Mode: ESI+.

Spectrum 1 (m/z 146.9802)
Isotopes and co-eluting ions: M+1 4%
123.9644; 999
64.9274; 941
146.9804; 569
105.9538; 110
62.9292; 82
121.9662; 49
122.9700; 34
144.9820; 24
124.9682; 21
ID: Likely inorganic or metal-containing ion. Retention 245 s. CE 53.

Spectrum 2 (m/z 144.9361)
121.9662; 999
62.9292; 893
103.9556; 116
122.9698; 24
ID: Likely inorganic or metal-containing ion. The spectrum may be mixed. Retention 245 s. CE 53.

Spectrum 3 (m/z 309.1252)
309.1266; 999 (C15H21N2O3S+ (precursor))
174.0583; 881 (C7H12NO2S+ (loss of C8H9NO))
128.0529; 741 (C6H10NS+ (loss of C9H11NO3))
91.0543; 518 (C7H7+)
100.0395; 188 (C4H6NO2+)
136.0758; 150 (C8H10NO+ (loss of C7H11NO2S))
58.9952; 149 (C2H3S+)
59.0606; 133 (C2H7N2+)
263.1212; 132 (C14H19N2OS+ (loss of CH2O2))
177.1022; 112 (C10H13N2O+ (loss of C5H8O2S))
146.0632; 82 (C6H12NOS+ (loss of C9H9NO2))
113.0295; 77
175.0616; 67
87.0264; 65 (C4H7S+)
129.0567; 53
92.0579; 48
94.0651; 47 (C6H8N+)
86.0059; 43 (C3H4NS+)
65.0387; 37 (C5H5+)
104.0529; 32
102.0373; 32
112.0218; 30
70.0652; 28
164.0522; 28
264.1245; 26
74.0059; 26
95.0730; 18
ID: Tentatively benzylpenilloic acid, CC1(C)SC(CNC(=O)Cc2ccccc2)NC1C(=O)O or a related isomer (C15H20N2O3S, [M+H]+). Retention 246 s. CE 53.
Chance of each structure for C15H20N2O3S [M+H]+: benzylpenilloic acid, CC1(C)SC(CNC(=O)Cc2ccccc2)NC1C(=O)O: 45%; not listed: 55%

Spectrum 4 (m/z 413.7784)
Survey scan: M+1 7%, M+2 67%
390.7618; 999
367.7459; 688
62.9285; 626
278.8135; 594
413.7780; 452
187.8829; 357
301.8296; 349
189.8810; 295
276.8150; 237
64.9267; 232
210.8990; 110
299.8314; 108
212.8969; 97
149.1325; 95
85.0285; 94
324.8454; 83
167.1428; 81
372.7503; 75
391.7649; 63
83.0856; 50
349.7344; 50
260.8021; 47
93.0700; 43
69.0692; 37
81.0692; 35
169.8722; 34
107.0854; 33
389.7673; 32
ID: Likely inorganic or metal-containing ion. Retention 247 s. CE 53.

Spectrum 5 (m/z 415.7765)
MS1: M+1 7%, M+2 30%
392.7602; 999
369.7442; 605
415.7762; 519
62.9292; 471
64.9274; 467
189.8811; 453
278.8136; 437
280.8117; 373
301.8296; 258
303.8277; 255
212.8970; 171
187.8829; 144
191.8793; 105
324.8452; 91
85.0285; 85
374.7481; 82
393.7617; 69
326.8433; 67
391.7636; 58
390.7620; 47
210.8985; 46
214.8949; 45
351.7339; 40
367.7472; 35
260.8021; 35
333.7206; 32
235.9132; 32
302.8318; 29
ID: Likely inorganic or metal-containing ion. Retention 247 s. CE 53.

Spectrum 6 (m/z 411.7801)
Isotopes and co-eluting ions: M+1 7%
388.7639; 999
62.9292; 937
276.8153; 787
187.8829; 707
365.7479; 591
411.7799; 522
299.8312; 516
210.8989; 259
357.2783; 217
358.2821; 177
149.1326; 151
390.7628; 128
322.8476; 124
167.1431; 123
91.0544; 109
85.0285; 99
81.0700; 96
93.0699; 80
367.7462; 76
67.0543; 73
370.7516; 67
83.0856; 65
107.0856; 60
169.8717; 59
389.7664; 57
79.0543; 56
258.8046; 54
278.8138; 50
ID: Likely inorganic or metal-containing ion. Retention 247 s. CE 53.

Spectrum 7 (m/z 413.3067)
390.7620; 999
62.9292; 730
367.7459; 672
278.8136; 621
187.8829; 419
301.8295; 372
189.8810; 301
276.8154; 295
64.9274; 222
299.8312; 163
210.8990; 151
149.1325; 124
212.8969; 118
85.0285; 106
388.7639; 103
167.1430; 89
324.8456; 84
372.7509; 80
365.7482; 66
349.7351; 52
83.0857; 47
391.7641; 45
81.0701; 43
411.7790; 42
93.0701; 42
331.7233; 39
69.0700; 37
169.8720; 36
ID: By mass alone: 167.1430 C11H19O+, 149.1325 C11H17+, 85.0285 C4H5O2+. The spectrum may be mixed. Retention 248 s. CE 53.

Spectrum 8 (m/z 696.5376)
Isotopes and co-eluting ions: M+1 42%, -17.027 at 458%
679.5104; 999 (C36H67N6O6+ (loss of NH3))
680.5136; 422
210.1490; 310 (C12H20NO2+)
100.1122; 301 (C6H14N+)
209.1649; 273 (C12H21N2O+)
55.0545; 83 (C4H7+)
326.2798; 67 (C18H36N3O2+)
83.0856; 64 (C6H11+)
182.1541; 58 (C11H20NO+)
661.5013; 49 (C36H65N6O5+ (loss of H2O + NH3))
226.1913; 49 (C12H24N3O+)
336.2279; 46 (C18H30N3O3+)
228.1591; 46 (C12H22NO3+)
111.0440; 36
338.3418; 36
211.1525; 35
128.0707; 34
452.3594; 30
435.3333; 29
227.1755; 29
82.0652; 28
139.0865; 25
83.0492; 24
343.3069; 22
ID: Tentatively O=C1CCCCC(=O)NCCCCCCNC(=O)CCCCC(=O)NCCCCCCNC(=O)CCCCC(=O)NCCCCCCN1 or a related isomer (C36H66N6O6, [M+NH4]+). Retention 248 s. CE 53.
Chance of each structure for C36H66N6O6 [M+NH4]+: O=C1CCCCC(=O)NCCCCCCNC(=O)CCCCC(=O)NCCCCCCNC(=O)CCCCC(=O)NCCCCCCN1: 36%; not listed: 64%

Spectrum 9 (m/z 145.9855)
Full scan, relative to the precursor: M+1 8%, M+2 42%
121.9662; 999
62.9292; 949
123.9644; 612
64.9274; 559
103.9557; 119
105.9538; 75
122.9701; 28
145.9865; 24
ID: Likely inorganic or metal-containing ion. Retention 249 s. CE 53.

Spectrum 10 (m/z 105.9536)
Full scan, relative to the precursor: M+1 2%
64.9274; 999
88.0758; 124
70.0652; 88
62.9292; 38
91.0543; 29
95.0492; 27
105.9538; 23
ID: No confident match or formula. Retention 249 s. CE 53.

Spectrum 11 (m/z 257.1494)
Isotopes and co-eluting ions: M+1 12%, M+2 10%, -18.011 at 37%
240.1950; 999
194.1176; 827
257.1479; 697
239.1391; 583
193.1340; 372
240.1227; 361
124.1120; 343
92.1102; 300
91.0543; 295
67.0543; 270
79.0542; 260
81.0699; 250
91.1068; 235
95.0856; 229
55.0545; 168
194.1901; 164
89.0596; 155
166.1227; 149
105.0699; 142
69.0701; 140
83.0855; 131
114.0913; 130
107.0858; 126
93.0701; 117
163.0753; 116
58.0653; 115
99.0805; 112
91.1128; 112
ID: Precursor loses NH3 to 240.1227, H2O to 239.1391, CH2O2 + H2O to 193.1340. By mass alone: 166.1227 C10H16NO+, 124.1120 C8H14N+, 114.0913 C6H12NO+, 107.0858 C8H11+, 105.0699 C8H9+, 99.0805 C6H11O+, 95.0856 C7H11+, 93.0701 C7H9+, 91.0543 C7H7+, 89.0596 C4H9O2+, 83.0855 C6H11+, 81.0699 C6H9+, 79.0542 C6H7+, 69.0701 C5H9+, 67.0543 C5H7+, 58.0653 C3H8N+, 55.0545 C4H7+. Commonly read as 91.0543 (benzyl or tropylium), 89.0596 (polyethylene glycol unit), though other structures fit. Retention 250 s. CE 53.

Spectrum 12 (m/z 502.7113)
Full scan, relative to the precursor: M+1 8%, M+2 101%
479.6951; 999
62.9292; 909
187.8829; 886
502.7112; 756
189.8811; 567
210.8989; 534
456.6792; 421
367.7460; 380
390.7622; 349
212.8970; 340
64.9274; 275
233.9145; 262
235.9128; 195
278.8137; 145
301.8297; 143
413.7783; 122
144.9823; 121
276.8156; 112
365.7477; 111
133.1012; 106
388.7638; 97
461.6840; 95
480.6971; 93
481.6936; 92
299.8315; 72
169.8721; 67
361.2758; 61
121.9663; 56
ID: Likely inorganic or metal-containing ion. Retention 251 s. CE 53.

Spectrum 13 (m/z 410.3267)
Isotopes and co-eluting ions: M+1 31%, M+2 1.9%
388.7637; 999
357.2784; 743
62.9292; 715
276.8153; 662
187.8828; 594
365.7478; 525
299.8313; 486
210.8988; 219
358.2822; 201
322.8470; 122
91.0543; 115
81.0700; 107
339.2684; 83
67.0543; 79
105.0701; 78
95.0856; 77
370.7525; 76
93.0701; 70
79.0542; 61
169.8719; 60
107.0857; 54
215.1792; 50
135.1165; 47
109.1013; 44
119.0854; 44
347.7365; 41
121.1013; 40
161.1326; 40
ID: Composition C24H44NO4+; not identified further. Some main peaks are unassigned, so the spectrum may be mixed. Retention 252 s. CE 53.

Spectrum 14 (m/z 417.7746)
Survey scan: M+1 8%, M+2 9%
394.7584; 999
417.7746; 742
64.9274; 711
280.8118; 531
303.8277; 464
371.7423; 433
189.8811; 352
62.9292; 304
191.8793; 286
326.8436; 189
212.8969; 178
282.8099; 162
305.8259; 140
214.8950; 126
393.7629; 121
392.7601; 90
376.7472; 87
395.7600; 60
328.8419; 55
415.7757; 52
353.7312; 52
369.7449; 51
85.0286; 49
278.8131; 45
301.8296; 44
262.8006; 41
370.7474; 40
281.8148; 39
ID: Likely inorganic or metal-containing ion. Retention 256 s. CE 53.

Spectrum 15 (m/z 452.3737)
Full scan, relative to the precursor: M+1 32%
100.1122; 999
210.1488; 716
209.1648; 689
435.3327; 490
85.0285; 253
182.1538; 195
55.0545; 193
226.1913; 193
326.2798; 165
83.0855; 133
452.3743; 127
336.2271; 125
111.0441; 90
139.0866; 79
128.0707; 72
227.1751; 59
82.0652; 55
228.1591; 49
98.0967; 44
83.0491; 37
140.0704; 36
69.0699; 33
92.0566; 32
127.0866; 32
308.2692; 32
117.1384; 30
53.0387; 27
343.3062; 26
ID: By mass alone: 139.0866 C7H11N2O+, 128.0707 C6H10NO2+, 111.0441 C6H7O2+, 100.1122 C6H14N+, 85.0285 C4H5O2+, 83.0855 C6H11+, 82.0652 C5H8N+, 55.0545 C4H7+. Retention 256 s. CE 53.

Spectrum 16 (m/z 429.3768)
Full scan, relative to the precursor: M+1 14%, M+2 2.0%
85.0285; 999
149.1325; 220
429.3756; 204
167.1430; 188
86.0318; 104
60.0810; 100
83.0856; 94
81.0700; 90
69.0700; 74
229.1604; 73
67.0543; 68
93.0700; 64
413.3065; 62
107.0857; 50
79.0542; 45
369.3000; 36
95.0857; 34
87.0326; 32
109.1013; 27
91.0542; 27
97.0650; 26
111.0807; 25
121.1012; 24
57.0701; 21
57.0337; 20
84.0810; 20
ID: By mass alone: 167.1430 C11H19O+, 149.1325 C11H17+, 93.0700 C7H9+, 85.0285 C4H5O2+, 83.0856 C6H11+, 81.0700 C6H9+, 69.0700 C5H9+, 67.0543 C5H7+, 60.0810 C3H10N+. Commonly read as 85.0285 (the acylcarnitine marker), though other structures fit. Retention 256 s. CE 53.

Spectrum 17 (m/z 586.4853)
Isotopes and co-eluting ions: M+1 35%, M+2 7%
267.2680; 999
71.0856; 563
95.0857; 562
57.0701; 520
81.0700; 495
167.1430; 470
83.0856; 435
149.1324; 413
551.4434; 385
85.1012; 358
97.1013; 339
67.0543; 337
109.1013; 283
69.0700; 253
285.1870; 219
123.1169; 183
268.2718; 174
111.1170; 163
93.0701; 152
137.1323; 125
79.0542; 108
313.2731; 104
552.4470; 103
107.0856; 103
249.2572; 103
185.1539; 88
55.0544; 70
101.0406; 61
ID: Tentative formulas, best first: C34H68NO4S+, score 0.11. By mass alone: 167.1430 C11H19O+, 149.1324 C11H17+, 137.1323 C10H17+, 123.1169 C9H15+, 111.1170 C8H15+, 109.1013 C8H13+, 107.0856 C8H11+, 97.1013 C7H13+, 95.0857 C7H11+, 93.0701 C7H9+, 85.1012 C6H13+, 83.0856 C6H11+, 81.0700 C6H9+, 79.0542 C6H7+, 71.0856 C5H11+, 69.0700 C5H9+, 67.0543 C5H7+, 57.0701 C4H9+, 55.0544 C4H7+. Retention 256 s. CE 53.

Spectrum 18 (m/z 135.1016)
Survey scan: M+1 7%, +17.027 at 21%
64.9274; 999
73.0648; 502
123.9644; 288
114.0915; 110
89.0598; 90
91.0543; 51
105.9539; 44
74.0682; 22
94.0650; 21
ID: Ion C6H15O3+, likely [M+H]+ of C6H14O3; structure open. Some main peaks are unassigned, so the spectrum may be mixed. Retention 258 s. CE 53.

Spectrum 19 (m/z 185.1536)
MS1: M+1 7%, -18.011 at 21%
69.0700; 999 (C5H9+ (loss of C6H12O2))
149.1325; 968 (C11H17+ (loss of 2 H2O))
144.9822; 900
83.0856; 892 (C6H11+ (loss of C5H10O2))
62.9292; 684
121.9662; 543
93.0700; 458 (C7H9+ (loss of C4H12O2))
107.0856; 422 (C8H11+ (loss of C3H10O2))
81.0699; 398 (C6H9+ (loss of C5H12O2))
96.0809; 353
167.1430; 351 (C11H19O+ (loss of H2O))
97.0650; 346 (C6H9O+ (loss of C5H12O))
121.1012; 290 (C9H13+ (loss of C2H8O2))
67.0544; 271 (C5H7+ (loss of C6H14O2))
111.0806; 249 (C7H11O+ (loss of C4H10O))
95.0856; 242 (C7H11+ (loss of C4H10O2))
109.1013; 191 (C8H13+ (loss of C3H8O2))
79.0543; 188 (C6H7+ (loss of C5H14O2))
114.0914; 180
97.1013; 173 (C7H13+ (loss of C4H8O2))
57.0701; 140 (C4H9+ (loss of C7H12O2))
125.0961; 130 (C8H13O+ (loss of C3H8O))
150.1359; 122
71.0856; 121 (C5H11+ (loss of C6H10O2))
71.0492; 121 (C4H7O+ (loss of C7H14O))
85.0648; 108 (C5H9O+ (loss of C6H12O))
91.0543; 98 (C7H7+ (loss of C4H14O2))
103.9555; 97
ID: Ion C11H21O2+, likely [M+H]+ of C11H20O2; structure open. Retention 262 s. CE 53.
Chance of each structure: delta-Undecalactone, CCCCCCC1CCCC(=O)O1 as [M+H]+: 14%; 11-hydroxyundecanoic acid, O=C(O)CCCCCCCCCCO as [M+H-H2O]+: 4%; CCCCCCC1(C)CCC(=O)O1 as [M+H]+: 3%; not listed: 79%

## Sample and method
Instrument: Thermo Q Exactive Orbitrap
Run details: method: MS/MS positive mode; run type: pooled QC; material: Cultured cells; chromatography: HILIC; SeQuant ZIC-pHILIC (150 x 4.2 mm, 5 um)
Project: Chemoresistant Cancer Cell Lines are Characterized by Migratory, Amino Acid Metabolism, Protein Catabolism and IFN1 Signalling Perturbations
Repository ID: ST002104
